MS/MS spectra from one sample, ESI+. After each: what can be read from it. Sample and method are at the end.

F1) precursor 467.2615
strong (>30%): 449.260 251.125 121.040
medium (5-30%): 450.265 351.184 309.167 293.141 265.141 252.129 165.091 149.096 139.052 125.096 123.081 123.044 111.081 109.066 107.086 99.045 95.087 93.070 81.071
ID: Best ion formula, uncertain: C25H39O8+. A better scan would help confirm this. Retention time: 3.7 min.

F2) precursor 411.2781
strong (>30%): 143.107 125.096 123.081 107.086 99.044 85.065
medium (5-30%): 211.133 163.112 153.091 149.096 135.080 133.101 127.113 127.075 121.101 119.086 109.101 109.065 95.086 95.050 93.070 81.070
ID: Small ions: 163.112 C11H15O+, 149.096 C10H13O+, 143.107 C8H15O2+, 135.080 C9H11O+, 133.101 C10H13+, 127.075 C7H11O2+, 125.096 C8H13O+, 123.081 C8H11O+, 121.101 C9H13+, 119.086 C9H11+, 109.101 C8H13+, 109.065 C7H9O+, 107.086 C8H11+, 99.044 C5H7O2+, 95.086 C7H11+, 95.050 C6H7O+, 93.070 C7H9+, 85.065 C5H9O+, 81.070 C6H9+. Retention time: 3.7 min.

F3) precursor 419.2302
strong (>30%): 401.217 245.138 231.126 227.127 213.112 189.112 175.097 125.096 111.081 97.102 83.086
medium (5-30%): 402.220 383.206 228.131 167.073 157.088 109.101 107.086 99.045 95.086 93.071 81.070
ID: Small ions: 125.096 C8H13O+, 111.081 C7H11O+, 109.101 C8H13+, 107.086 C8H11+, 99.045 C5H7O2+, 97.102 C7H13+, 95.086 C7H11+, 83.086 C6H11+, 81.070 C6H9+. Retention time: 3.8 min.

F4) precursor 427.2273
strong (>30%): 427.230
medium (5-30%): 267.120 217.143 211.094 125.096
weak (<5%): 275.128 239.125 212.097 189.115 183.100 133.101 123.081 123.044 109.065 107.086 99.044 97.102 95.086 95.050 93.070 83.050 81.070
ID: Small ions: 133.101 C10H13+, 125.096 C8H13O+, 123.081 C8H11O+, 123.044 C7H7O2+, 109.065 C7H9O+, 107.086 C8H11+, 99.044 C5H7O2+, 97.102 C7H13+, 95.086 C7H11+, 95.050 C6H7O+, 93.070 C7H9+, 83.050 C5H7O+, 81.070 C6H9+. Retention time: 3.8 min.

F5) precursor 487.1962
strong (>30%): 325.143 [C20H21O4+ loss of C6H10O5]
medium (5-30%): 326.147 191.070 [C11H11O3+] 185.096 [C13H13O+] 179.070 [C10H11O3+] 178.062 [C10H10O3+•] 177.055 [C10H9O3+] 153.055 [C8H9O3+] 147.080 [C10H11O+] 133.065 [C9H9O+] 107.049 [C7H7O+]
weak (<5%): 271.096 245.081 219.105 193.089 165.055 161.096 147.044 125.096
ID: Best ion formula, uncertain: C26H31O9+. A better scan would help confirm this. Confidence 0.73. Retention time: 3.7 min.

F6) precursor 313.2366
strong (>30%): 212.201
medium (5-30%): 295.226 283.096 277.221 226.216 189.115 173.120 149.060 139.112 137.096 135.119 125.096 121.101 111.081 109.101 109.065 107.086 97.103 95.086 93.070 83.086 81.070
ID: C18H33O4+; most likely C18H32O4 as [M+H]+. No structure assigned. Some main peaks are unassigned, so the spectrum may be mixed. Retention time: 3.9 min.

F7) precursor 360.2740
strong (>30%): 251.164 233.153 167.070 [C9H11O3+ loss of C10H27NO2] 151.112 [C10H15O+] 133.101 [C10H13+] 125.096 [C8H13O+] 123.082 109.102 [C8H13+] 107.086 [C8H11+] 99.044 [C5H7O2+] 95.086 [C7H11+]
medium (5-30%): 252.167 175.114 169.122 [C10H17O2+ loss of C9H21NO3] 149.098 135.081 [C9H11O+] 121.101 [C9H13+] 119.086 [C9H11+] 111.082 109.065 [C7H9O+] 93.070 [C7H9+] 81.070 [C6H9+]
ID: Best ion formula, uncertain: C19H38NO5+. Another ion of the same compound would help confirm this. Confidence 0.58. Retention time: 3.9 min.

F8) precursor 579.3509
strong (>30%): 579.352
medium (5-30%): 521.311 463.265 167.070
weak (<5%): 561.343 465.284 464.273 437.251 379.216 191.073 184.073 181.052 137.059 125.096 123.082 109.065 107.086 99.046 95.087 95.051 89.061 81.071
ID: Small ions: 125.096 C8H13O+, 109.065 C7H9O+, 107.086 C8H11+. Retention time: 3.8 min.

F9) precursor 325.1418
strong (>30%): 325.142 [C20H21O4+ precursor] 251.200 178.062 [C10H10O3+•] 177.055 [C10H9O3+ loss of C10H12O] 153.055 [C8H9O3+ loss of C12H12O] 133.065 [C9H9O+ loss of C11H12O3] 107.050 [C7H7O+]
medium (5-30%): 191.070 [C11H11O3+ loss of C9H10O] 185.096 [C13H13O+ loss of C7H8O3] 179.070 [C10H11O3+ loss of C10H10O] 147.080 [C10H11O+ loss of C10H10O3] 137.060 [C8H9O2+ loss of C12H12O2] 133.101 [C10H13+ loss of C10H8O4] 121.101 [C9H13+] 109.102 [C8H13+] 107.086 [C8H11+] 99.044 [C5H7O2+] 95.086 [C7H11+] 93.070 [C7H9+] 85.065 [C5H9O+] 81.070 [C6H9+] 76.040
ID: Best ion formula, uncertain: C20H21O4+. A better scan would help confirm this. Confidence 0.69. Retention time: 3.7 min.

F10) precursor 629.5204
strong (>30%): 212.201 [C13H26NO+]
medium (5-30%): 315.264 [C17H35N2O3+] 213.204
ID: Best ion formula, uncertain: C34H69N4O6+. Confidence 0.84. Retention time: 3.7 min.
Possible structures for C17H35N2O3 [2M+H]+ (probability): 0.30 carboxymethyl-[3-(decanoylamino)propyl]-dimethylazanium, CCCCCCCCCC(=O)NCCC[N+](C)(C)CC(=O)O | 0.04 CCCCCCCCCC(=O)NCC(C)[N+](C)(C)CC(=O)O | 0.66 none of these

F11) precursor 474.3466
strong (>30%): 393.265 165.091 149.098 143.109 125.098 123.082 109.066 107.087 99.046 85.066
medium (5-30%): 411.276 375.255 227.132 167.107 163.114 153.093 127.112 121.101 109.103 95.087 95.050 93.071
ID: Small ions: 167.107 C10H15O2+, 127.112 C8H15O+, 121.101 C9H13+, 95.050 C6H7O+. Retention time: 3.7 min.

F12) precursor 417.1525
strong (>30%): 181.049 [C9H9O4+] 167.070 [C9H11O3+]
medium (5-30%): 401.218 387.143 [C21H23O7+ loss of CH2O] 233.081 [C13H13O4+ loss of C9H12O4] 227.131 213.112 [C11H17O4+] 205.086 [C12H13O3+] 191.070 [C11H11O3+] 189.115 182.053 173.060 [C11H9O2+] 168.074 125.096 [C8H13O+] 123.080 [C8H11O+] 111.082 107.086 [C8H11+] 107.049 [C7H7O+] 99.044 [C5H7O2+] 95.086 [C7H11+] 83.086 [C6H11+] 81.071 [C6H9+]
ID: Best ion formula, uncertain: C22H25O8+. A better scan would help confirm this. Confidence 0.56. Retention time: 3.9 min.

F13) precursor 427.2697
strong (>30%): 427.274 133.101 127.075 125.096 123.081 109.065 107.086 99.082 99.044 95.086 95.050 93.070 83.050 81.070
medium (5-30%): 153.093 149.096 135.080 121.103 111.082 97.066 85.065 79.056
ID: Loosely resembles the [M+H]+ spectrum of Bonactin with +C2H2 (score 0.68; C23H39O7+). Tentative formulas, best first: C23H39O7+, score 0.33; C24H35N4O3+, score 0.15. Small ions: 149.096 C10H13O+, 135.080 C9H11O+, 133.101 C10H13+, 127.075 C7H11O2+, 125.096 C8H13O+, 123.081 C8H11O+, 109.065 C7H9O+, 107.086 C8H11+, 99.044 C5H7O2+, 95.086 C7H11+, 95.050 C6H7O+, 93.070 C7H9+, 85.065 C5H9O+, 83.050 C5H7O+, 81.070 C6H9+. Retention time: 3.7 min.

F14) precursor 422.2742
strong (>30%): 387.237 [C20H35O7+ loss of H2O + NH3] 245.138 [C12H21O5+ loss of C8H19NO3] 227.127 [C12H19O4+ loss of C8H21NO4] 217.143 [C11H21O4+] 189.112 [C9H17O4+] 125.096 [C8H13O+] 97.102 [C7H13+]
medium (5-30%): 388.241 370.230 369.227 [C20H33O6+ loss of 2 H2O + NH3] 246.141 218.147 190.115 171.102 [C9H15O3+] 153.091 [C9H13O2+] 143.107 [C8H15O2+] 135.080 [C9H11O+] 126.100 107.086 [C8H11+] 83.086 [C6H11+] 81.070 [C6H9+] 79.055 [C6H7+]
ID: Best ion formula, uncertain: C20H40NO8+. Retention time: 3.8 min.

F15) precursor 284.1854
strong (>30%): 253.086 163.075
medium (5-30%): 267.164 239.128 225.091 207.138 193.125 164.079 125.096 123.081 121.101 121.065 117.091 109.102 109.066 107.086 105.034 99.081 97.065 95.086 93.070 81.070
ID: Best ion formula, uncertain: C15H26NO4+. Some main peaks are unassigned, so the spectrum may be mixed. Retention time: 3.8 min.

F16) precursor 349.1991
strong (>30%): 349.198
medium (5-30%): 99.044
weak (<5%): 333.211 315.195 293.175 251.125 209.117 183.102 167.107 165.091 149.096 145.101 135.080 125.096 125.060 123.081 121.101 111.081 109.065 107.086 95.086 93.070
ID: Small ions: 167.107 C10H15O2+, 149.096 C10H13O+, 145.101 C11H13+, 135.080 C9H11O+, 125.096 C8H13O+, 125.060 C7H9O2+, 123.081 C8H11O+, 121.101 C9H13+, 111.081 C7H11O+, 109.065 C7H9O+, 107.086 C8H11+, 99.044 C5H7O2+, 95.086 C7H11+, 93.070 C7H9+. Retention time: 3.7 min.

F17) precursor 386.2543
strong (>30%): 351.216 [C20H31O5+ loss of H2O + NH3] 337.107 333.211 284.258 [C17H34NO2+ loss of C3H2O4] 167.070 [C9H11O3+] 137.060 [C8H9O2+] 125.096 [C8H13O+] 99.044 [C5H7O2+]
medium (5-30%): 352.219 315.196 [C20H27O3+ loss of H9NO3] 309.111 305.081 293.175 [C17H25O4+ loss of C3H11NO2] 266.248 [C17H32NO+ loss of C3H4O5] 191.070 [C11H11O3+ loss of C9H25NO3] 183.102 [C10H15O3+] 181.049 [C9H9O4+] 167.109 123.081 [C8H11O+] 109.066 107.086 [C8H11+] 95.086 [C7H11+]
ID: Ion formula C20H36NO6+; adduct and structure open. A better scan would help confirm this. Confidence 0.93. Retention time: 3.7 min.

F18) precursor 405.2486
strong (>30%): 387.237 [C20H35O7+ loss of H2O] 245.138 [C12H21O5+ loss of C8H16O3] 227.127 [C12H19O4+ loss of C8H18O4] 217.143 [C11H21O4+ loss of C9H16O4] 189.112 [C9H17O4+] 125.096 [C8H13O+] 97.102 [C7H13+]
medium (5-30%): 388.241 369.227 [C20H33O6+ loss of 2 H2O] 246.141 228.131 218.147 190.115 171.101 [C9H15O3+] 153.091 [C9H13O2+] 143.107 [C8H15O2+] 135.080 [C9H11O+] 126.100 107.086 [C8H11+] 83.086 [C6H11+] 81.070 [C6H9+] 79.055 [C6H7+]
ID: Best ion formula, uncertain: C20H37O8+. Retention time: 3.8 min.

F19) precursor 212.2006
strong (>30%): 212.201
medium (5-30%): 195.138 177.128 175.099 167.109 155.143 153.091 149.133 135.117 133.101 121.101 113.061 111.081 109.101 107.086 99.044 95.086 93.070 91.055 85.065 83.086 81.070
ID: C13H26NO+; most likely C13H25NO as [M+H]+. No structure assigned. Retention time: 3.8 min.

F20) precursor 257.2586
strong (>30%): 257.258 [C15H33N2O+ precursor] 212.201 [C13H26NO+ loss of C2H7N]
medium (5-30%): 213.204
weak (<5%): 155.143
ID: [M+H]+ of C15H32N2O, probably N-[3-(dimethylamino)propyl]decanamide, CCCCCCCCCC(=O)NCCCN(C)C. Confidence 0.79. Retention time: 3.8 min.
Possible structures for C15H32N2O [M+H]+ (probability): 0.79 N-[3-(dimethylamino)propyl]decanamide, CCCCCCCCCC(=O)NCCCN(C)C | 0.21 none of these

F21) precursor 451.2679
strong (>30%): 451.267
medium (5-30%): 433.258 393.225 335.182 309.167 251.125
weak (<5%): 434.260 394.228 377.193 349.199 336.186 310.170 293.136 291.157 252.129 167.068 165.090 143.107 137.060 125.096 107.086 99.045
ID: Tentative formulas, best first: C23H40NaO7+, score 0.29. Neutral losses: H2O to 433.258. Small ions: 143.107 C8H15O2+, 125.096 C8H13O+, 107.086 C8H11+, 99.045 C5H7O2+. Retention time: 3.7 min.

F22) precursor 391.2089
strong (>30%): 391.209 [C20H32NaO6+ precursor] 149.023 [C8H5O3+]
medium (5-30%): 167.034 [C8H7O4+] 150.027
weak (<5%): 149.096 125.096 [C8H13O+] 123.081 [C8H11O+] 121.101 109.101 109.065 107.086 [C8H11+] 99.044 [C5H7O2+] 95.086 [C7H11+] 93.070 81.070
ID: Best ion formula, uncertain: C20H32NaO6+. A better scan would help confirm this. Confidence 0.69. Retention time: 3.7 min.

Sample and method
Listed for the study as a whole: Homo sapiens, environmental samples
Acquired on: Orbitrap (Q-Exactive)
Preparation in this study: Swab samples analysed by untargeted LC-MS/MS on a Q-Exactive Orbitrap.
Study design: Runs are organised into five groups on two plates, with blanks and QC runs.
This injection: material: swab
